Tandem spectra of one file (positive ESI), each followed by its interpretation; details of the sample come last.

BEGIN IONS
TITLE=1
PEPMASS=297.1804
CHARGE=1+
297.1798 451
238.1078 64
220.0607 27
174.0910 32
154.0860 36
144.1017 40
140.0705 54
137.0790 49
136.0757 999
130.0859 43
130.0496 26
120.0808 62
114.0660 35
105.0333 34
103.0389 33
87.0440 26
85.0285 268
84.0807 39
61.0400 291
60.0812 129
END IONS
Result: Best ion formula, uncertain: C15H25N2O4+. This ion alone may not settle the call. (p = 0.76). Observed at 126 s.
Fragment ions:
- 297.1798 C15H25N2O4+ precursor
- 238.1078 C12H16NO4+ (loss of C3H9N)
- 144.1017 C7H14NO2+
- 140.0705 C7H10NO2+
- 136.0757 C8H10NO+
- 130.0859 C6H12NO2+
- 120.0808 C8H10N+
- 85.0285 C4H5O2+
- 60.0812 C3H10N+

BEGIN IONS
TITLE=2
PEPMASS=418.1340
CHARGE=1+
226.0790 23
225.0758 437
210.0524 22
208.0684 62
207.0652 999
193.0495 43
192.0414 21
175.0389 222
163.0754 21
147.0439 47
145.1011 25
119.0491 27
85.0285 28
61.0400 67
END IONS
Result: Tentatively Sinapic acid glucuronide, COc1cc(C=CC(=O)O)cc(OC)c1OC1OC(C(=O)O)C(O)C(O)C1O or a related isomer (C17H20O11, [M+NH4]+). Likely class: Organooxygen compounds. (p = 0.52). Observed at 127 s.
Fragment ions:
- 225.0758 C11H13O5+
- 207.0652 C11H11O4+
- 193.0495 C10H9O4+
- 175.0389 C10H7O3+
- 147.0439 C9H7O2+
Chance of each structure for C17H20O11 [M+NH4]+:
- Sinapic acid glucuronide, COc1cc(C=CC(=O)O)cc(OC)c1OC1OC(C(=O)O)C(O)C(O)C1O, p=0.11
- other, p=0.89

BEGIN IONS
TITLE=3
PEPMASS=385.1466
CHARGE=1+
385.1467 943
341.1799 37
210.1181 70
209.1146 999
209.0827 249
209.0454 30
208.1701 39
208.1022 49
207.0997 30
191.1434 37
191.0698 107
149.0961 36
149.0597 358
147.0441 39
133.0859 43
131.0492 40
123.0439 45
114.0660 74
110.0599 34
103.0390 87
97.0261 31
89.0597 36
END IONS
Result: Likely formula C16H26O9 ([M+Na]+, ion C16H26NaO9+). (p = 0.85). Observed at 131 s.
Fragment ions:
- 385.1467 C16H26NaO9+ precursor
- 209.1146 C10H18NaO3+
- 191.0698 C11H11O3+
- 149.0597 C9H9O2+
- 133.0859 C6H13O3+
- 123.0439 C7H7O2+
- 103.0390 C4H7O3+

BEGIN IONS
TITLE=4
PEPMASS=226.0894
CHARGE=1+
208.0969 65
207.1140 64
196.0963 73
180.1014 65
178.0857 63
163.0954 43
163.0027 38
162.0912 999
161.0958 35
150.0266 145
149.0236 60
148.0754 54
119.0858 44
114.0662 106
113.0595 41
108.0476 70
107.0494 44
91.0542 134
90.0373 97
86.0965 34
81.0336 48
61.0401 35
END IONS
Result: Best ion formula, uncertain: C11H16NO2S+. (p = 0.51). Observed at 121 s.
Fragment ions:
- 180.1014 C10H14NO2+ (loss of CH2S)
- 178.0857 C10H12NO2+ (loss of CH4S)
- 162.0912 C10H12NO+ (loss of CH4OS)
- 148.0754 C9H10NO+ (loss of C2H6OS)
- 119.0858 C9H11+
- 113.0595 C6H9O2+
- 108.0476 C3H10NOS+
- 107.0494 C7H7O+
- 91.0542 C7H7+
- 90.0373 C3H8NS+
- 81.0336 C5H5O+

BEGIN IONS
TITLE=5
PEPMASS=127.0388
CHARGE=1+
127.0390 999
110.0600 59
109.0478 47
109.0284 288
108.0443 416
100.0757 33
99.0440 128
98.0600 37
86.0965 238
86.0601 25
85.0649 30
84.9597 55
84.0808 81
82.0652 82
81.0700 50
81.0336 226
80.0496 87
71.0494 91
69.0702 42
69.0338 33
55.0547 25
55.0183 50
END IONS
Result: Precursor loses H2O to 109.0284, CO to 99.0440, CH2O2 to 81.0336. Low-mass fragments fit 109.0284 C6H5O2+, 99.0440 C5H7O2+, 81.0336 C5H5O+, 71.0494 C4H7O+, 69.0338 C4H5O+, 55.0547 C4H7+, 55.0183 C3H3O+. Formula: undetermined. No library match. Observed at 126 s.

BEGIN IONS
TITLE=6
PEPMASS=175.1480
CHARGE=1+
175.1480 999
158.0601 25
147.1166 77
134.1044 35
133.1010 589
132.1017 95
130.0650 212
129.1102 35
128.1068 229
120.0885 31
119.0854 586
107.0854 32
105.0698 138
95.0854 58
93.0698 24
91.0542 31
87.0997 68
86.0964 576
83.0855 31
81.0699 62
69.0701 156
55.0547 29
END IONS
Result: Precursor loses C2H4 to 147.1166, C3H6 to 133.1010, C4H8 to 119.0854. Low-mass fragments fit 147.1166 C11H15+, 133.1010 C10H13+, 119.0854 C9H11+, 107.0854 C8H11+, 105.0698 C8H9+, 95.0854 C7H11+, 91.0542 C7H7+, 83.0855 C6H11+, 81.0699 C6H9+, 69.0701 C5H9+. Formula: undetermined. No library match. Observed at 129 s.

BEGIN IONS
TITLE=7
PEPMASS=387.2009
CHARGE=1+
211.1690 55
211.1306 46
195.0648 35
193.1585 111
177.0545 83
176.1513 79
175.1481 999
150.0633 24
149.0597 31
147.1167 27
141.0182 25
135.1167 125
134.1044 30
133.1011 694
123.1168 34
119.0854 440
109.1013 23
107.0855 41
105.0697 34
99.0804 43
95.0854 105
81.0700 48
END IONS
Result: Likely formula C19H30O8 ([M+H]+, ion C19H31O8+). (p = 0.83). Observed at 129 s.
Fragment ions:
- 211.1690 C13H23O2+
- 193.1585 C13H21O+
- 177.0545 C10H9O3+
- 175.1481 C13H19+
- 135.1167 C10H15+
- 133.1011 C10H13+
- 119.0854 C9H11+
- 107.0855 C8H11+
- 99.0804 C6H11O+
- 95.0854 C7H11+
- 81.0700 C6H9+

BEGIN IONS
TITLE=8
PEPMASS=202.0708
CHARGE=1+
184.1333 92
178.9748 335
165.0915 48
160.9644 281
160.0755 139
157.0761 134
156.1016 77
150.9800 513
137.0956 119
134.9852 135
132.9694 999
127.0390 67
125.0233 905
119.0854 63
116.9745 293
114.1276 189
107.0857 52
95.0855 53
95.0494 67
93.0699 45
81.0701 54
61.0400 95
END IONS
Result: Best ion formula, uncertain: C8H12NO5+. A better scan would help confirm this. Some main peaks are unassigned, so the spectrum may be mixed. Observed at 128 s.

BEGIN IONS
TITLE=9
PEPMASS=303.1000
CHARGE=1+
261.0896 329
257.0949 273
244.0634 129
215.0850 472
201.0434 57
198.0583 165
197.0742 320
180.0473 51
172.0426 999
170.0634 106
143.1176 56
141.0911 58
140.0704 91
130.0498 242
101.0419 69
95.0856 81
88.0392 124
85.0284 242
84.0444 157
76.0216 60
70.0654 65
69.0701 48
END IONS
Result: Likely formula C12H18N2O5S ([M+H]+, ion C12H19N2O5S+). Likely class: Carboxylic acids and derivatives. (p = 0.88). Observed at 122 s.
Fragment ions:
- 261.0896 C10H17N2O4S+ (loss of C2H2O)
- 257.0949 C11H17N2O3S+ (loss of CH2O2)
- 244.0634 C10H14NO4S+ (loss of C2H5NO)
- 215.0850 C9H15N2O2S+ (loss of C3H4O3)
- 198.0583 C9H12NO2S+
- 197.0742 C9H13N2OS+
- 180.0473 C9H10NOS+
- 172.0426 C7H10NO2S+
- 170.0634 C8H12NOS+
- 143.1176 C7H15N2O+
- 141.0911 C8H13O2+
- 140.0704 C7H10NO2+
- 130.0498 C5H8NO3+
- 101.0419 C5H9S+
- 95.0856 C7H11+
- 88.0392 C3H6NO2+
- 85.0284 C4H5O2+
- 84.0444 C4H6NO+
- 76.0216 C2H6NS+
- 70.0654 C4H8N+
- 69.0701 C5H9+

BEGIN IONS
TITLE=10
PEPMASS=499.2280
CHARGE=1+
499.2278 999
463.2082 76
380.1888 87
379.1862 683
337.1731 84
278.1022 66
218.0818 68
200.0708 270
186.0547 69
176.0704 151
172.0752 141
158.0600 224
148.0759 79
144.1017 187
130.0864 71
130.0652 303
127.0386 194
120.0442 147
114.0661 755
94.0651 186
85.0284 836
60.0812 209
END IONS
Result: Likely formula C23H34N2O10 ([M+H]+, ion C23H35N2O10+). (p = 0.83). Observed at 120 s.
Fragment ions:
- 499.2278 C23H35N2O10+ precursor
- 463.2082 C23H31N2O8+ (loss of 2 H2O)
- 379.1862 C19H27N2O6+
- 278.1022 C14H16NO5+
- 218.0818 C12H12NO3+
- 200.0708 C12H10NO2+
- 186.0547 C11H8NO2+
- 176.0704 C10H10NO2+
- 172.0752 C11H10NO+
- 158.0600 C10H8NO+
- 148.0759 C9H10NO+
- 144.1017 C7H14NO2+
- 130.0864 C6H12NO2+
- 130.0652 C9H8N+
- 127.0386 C6H7O3+
- 120.0442 C7H6NO+
- 94.0651 C6H8N+
- 85.0284 C4H5O2+
- 60.0812 C3H10N+
Chance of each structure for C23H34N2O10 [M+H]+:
- C[N+](C)(C)CC(CC(=O)[O-])OC(=O)CCC(=O)c1ccccc1NC1OC(CO)C(O)C(O)C1O (in silico), p=0.15
- other, p=0.85

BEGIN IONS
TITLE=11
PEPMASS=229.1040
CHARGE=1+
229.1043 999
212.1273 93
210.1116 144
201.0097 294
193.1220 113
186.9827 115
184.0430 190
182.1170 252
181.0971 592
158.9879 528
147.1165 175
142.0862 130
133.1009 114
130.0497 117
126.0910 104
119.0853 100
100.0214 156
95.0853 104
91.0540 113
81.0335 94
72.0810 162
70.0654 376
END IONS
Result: Low-mass fragments fit 119.0853 C9H11+, 91.0540 C7H7+. Formula: undetermined. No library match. Observed at 123 s.

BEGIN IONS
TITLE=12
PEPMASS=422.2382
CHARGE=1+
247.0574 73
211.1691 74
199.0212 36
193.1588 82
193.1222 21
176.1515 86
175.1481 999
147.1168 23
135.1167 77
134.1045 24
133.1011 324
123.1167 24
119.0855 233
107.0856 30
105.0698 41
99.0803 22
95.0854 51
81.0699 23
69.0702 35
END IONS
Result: Likely formula C19H32O9 ([M+NH4]+, ion C19H36NO9+). (p = 0.80). Observed at 127 s.
Fragment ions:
- 211.1691 C13H23O2+
- 193.1588 C13H21O+
- 175.1481 C13H19+
- 135.1167 C10H15+
- 133.1011 C10H13+
- 119.0855 C9H11+
- 105.0698 C8H9+
- 95.0854 C7H11+

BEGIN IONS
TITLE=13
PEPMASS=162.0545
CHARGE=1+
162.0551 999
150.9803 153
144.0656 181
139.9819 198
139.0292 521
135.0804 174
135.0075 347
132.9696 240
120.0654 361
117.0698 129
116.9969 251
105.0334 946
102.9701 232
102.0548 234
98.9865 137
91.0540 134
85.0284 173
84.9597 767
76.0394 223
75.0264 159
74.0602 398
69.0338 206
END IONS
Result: Best ion formula, uncertain: C9H8NO2+. Observed at 123 s.

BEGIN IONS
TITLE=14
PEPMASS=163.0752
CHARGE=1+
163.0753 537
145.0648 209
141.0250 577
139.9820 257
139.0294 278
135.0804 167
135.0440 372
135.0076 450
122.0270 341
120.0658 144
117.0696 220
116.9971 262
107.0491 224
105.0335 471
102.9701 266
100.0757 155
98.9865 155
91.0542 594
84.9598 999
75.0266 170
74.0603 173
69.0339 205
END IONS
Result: Precursor loses H2O to 145.0648, CO to 135.0804, C2H4 to 135.0440, CH2O2 to 117.0696. Low-mass fragments fit 135.0804 C9H11O+, 117.0696 C9H9+, 107.0491 C7H7O+, 100.0757 C5H10NO+, 91.0542 C7H7+, 69.0339 C4H5O+. Formula: undetermined. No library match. Observed at 126 s.

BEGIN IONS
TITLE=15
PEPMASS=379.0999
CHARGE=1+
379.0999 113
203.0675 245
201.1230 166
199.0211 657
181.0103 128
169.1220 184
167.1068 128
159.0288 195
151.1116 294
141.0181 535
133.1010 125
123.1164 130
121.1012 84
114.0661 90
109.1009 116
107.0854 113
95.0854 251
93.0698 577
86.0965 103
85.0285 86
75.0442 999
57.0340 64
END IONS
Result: Precursor loses C6H8O6 to 203.0675. Low-mass fragments fit 151.1116 C10H15O+, 133.1010 C10H13+, 123.1164 C9H15+, 121.1012 C9H13+, 114.0661 C4H8N3O+, 109.1009 C8H13+, 107.0854 C8H11+, 95.0854 C7H11+, 93.0698 C7H9+, 86.0965 C5H12N+, 85.0285 C4H5O2+, 75.0442 C3H7O2+, 57.0340 C3H5O+. Tentative formulas, best first: C14H15N6O7+, score 0.08. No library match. Observed at 129 s.

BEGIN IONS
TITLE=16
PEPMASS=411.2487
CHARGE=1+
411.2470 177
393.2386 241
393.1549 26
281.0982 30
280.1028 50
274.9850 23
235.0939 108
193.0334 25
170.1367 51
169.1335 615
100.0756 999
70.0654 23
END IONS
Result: Best ion formula, uncertain: C21H35N2O6+. (p = 0.53). Observed at 124 s.
Fragment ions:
- 411.2470 C21H35N2O6+ precursor
- 393.2386 C21H33N2O5+ (loss of H2O)
- 169.1335 C9H17N2O+
- 100.0756 C5H10NO+

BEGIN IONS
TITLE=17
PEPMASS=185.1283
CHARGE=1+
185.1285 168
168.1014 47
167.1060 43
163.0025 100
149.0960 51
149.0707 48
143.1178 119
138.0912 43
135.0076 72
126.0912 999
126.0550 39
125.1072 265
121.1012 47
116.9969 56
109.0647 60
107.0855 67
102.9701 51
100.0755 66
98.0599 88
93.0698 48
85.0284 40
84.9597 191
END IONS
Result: Likely formula C9H16N2O2 ([M+H]+, ion C9H17N2O2+). (p = 0.75). Observed at 128 s.
Fragment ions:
- 185.1285 C9H17N2O2+ precursor
- 168.1014 C9H14NO2+ (loss of NH3)
- 143.1178 C7H15N2O+ (loss of C2H2O)
- 138.0912 C8H12NO+ (loss of CH5NO)
- 126.0912 C7H12NO+ (loss of C2H5NO)
- 125.1072 C7H13N2+ (loss of C2H4O2)
- 109.0647 C7H9O+ (loss of C2H8N2O)
- 107.0855 C8H11+ (loss of CH6N2O2)
- 100.0755 C5H10NO+ (loss of C4H7NO)
- 98.0599 C5H8NO+ (loss of C4H9NO)
- 93.0698 C7H9+ (loss of C2H8N2O2)
- 85.0284 C4H5O2+
Chance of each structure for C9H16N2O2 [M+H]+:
- N-[3-(2-oxopyrrolidin-1-yl)propyl]acetamide, CC(=O)NCCCN1CCCC1=O, p=0.46
- other, p=0.54

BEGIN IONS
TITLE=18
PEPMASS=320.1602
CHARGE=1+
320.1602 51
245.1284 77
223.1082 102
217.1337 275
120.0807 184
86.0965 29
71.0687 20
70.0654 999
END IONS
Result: Likely Pro-Phe-Gly, O=C(O)CNC(=O)C(Cc1ccccc1)NC(=O)C1CCCN1 or a close isomer (C16H21N3O4, [M+H]+). Likely class: Polypeptides. (p = 0.78). Observed at 126 s.
Fragment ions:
- 320.1602 C16H22N3O4+ precursor
- 245.1284 C14H17N2O2+ (loss of C2H5NO2)
- 223.1082 C11H15N2O3+ (loss of C5H7NO)
- 217.1337 C13H17N2O+
- 120.0807 C8H10N+
- 70.0654 C4H8N+
Chance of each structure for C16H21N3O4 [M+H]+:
- Pro-Phe-Gly, O=C(O)CNC(=O)C(Cc1ccccc1)NC(=O)C1CCCN1, p=0.78
- other, p=0.22

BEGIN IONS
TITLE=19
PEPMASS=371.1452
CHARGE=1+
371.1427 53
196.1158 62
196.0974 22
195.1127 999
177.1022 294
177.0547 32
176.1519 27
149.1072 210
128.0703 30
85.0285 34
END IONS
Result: Precursor loses C6H8O6 to 195.1127. Low-mass fragments fit 149.1072 C9H13N2+. Formula: undetermined. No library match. Observed at 120 s.

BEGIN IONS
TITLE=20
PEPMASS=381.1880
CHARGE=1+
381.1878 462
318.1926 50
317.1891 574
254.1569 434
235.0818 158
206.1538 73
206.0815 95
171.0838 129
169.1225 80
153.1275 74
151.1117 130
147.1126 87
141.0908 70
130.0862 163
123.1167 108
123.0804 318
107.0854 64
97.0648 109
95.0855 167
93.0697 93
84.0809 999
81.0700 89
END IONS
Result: Low-mass fragments fit 169.1225 C10H17O2+, 153.1275 C10H17O+, 151.1117 C10H15O+, 147.1126 C6H15N2O2+, 130.0862 C6H12NO2+, 123.1167 C9H15+, 123.0804 C8H11O+, 107.0854 C8H11+, 97.0648 C6H9O+, 95.0855 C7H11+, 93.0697 C7H9+, 84.0809 C5H10N+, 81.0700 C6H9+. Tentative formulas, best first: C16H33N2O4S2+, score 0.16. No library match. Observed at 124 s.

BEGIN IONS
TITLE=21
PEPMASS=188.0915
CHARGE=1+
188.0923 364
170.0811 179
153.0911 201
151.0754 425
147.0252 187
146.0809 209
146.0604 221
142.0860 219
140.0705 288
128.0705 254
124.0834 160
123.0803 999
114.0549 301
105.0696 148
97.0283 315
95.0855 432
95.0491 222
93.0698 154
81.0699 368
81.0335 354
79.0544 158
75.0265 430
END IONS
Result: Likely formula C8H13NO4 ([M+H]+, ion C8H14NO4+). (p = 0.81). Observed at 121 s.
Fragment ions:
- 188.0923 C8H14NO4+ precursor
- 170.0811 C8H12NO3+ (loss of H2O)
- 146.0809 C6H12NO3+ (loss of C2H2O)
- 142.0860 C7H12NO2+ (loss of CH2O2)
- 140.0705 C7H10NO2+ (loss of CH4O2)
- 128.0705 C6H10NO2+ (loss of C2H4O2)
- 114.0549 C5H8NO2+ (loss of C3H6O2)
- 97.0283 C5H5O2+ (loss of C3H9NO2)
- 95.0855 C7H11+ (loss of CH3NO4)
- 95.0491 C6H7O+ (loss of C2H7NO3)
- 93.0698 C7H9+ (loss of CH5NO4)
- 81.0699 C6H9+
- 81.0335 C5H5O+
- 79.0544 C6H7+

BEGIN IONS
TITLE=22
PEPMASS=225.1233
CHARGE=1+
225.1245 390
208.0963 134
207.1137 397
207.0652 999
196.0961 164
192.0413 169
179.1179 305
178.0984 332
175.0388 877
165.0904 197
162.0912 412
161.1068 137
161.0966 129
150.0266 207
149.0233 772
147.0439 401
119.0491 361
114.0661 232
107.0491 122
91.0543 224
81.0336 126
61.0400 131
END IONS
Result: Likely formula C11H16N2O3 ([M+H]+, ion C11H17N2O3+). Observed at 124 s.

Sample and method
Sample origin: Homo sapiens
Mass spectrometer: Q Exactive
Study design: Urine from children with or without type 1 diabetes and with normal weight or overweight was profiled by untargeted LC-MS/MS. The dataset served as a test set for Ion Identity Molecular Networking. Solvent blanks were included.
Material: urine
Method: C18 RP-UHPLC, positive mode, Q Exactive
Clinical group: type 1 diabetes, overweight
Study: IIN - Seed Urine Data
